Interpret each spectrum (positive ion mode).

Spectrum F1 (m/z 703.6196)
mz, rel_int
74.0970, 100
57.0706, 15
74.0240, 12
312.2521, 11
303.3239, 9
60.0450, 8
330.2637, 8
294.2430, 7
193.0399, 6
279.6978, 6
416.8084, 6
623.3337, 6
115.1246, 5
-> Small ions: 74.0970 C4H12N+, 74.0240 C2H4NO2+, 60.0450 C2H6NO+. Formula candidates: C40H83N2O7+ (score 0.28, explains 49%). RT = 14.1 min

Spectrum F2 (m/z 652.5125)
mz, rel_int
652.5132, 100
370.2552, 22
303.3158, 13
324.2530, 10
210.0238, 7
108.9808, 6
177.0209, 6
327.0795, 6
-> The ion is C36H71NNaO7+. This ion alone may not settle the call. RT = 14.2 min

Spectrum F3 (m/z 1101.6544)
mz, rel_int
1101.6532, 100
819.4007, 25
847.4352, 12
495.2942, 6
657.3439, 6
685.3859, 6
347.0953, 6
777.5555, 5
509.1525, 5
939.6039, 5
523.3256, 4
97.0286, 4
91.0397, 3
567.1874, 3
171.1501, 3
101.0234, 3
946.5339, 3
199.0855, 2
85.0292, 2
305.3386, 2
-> Mass differences fit C6H10O5 to 939.6039. Small ions: 171.1501 C9H19N2O+, 101.0234 C4H5O3+, 97.0286 C5H5O2+, 91.0397 C3H7O3+, 85.0292 C4H5O2+. RT = 14.5 min

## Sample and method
Source: Mastigocladus laminosus SAG 4.84
Instrument: Q Exactive HF
Material: cell pellet
Extract: methanol-water (4:1)
Method: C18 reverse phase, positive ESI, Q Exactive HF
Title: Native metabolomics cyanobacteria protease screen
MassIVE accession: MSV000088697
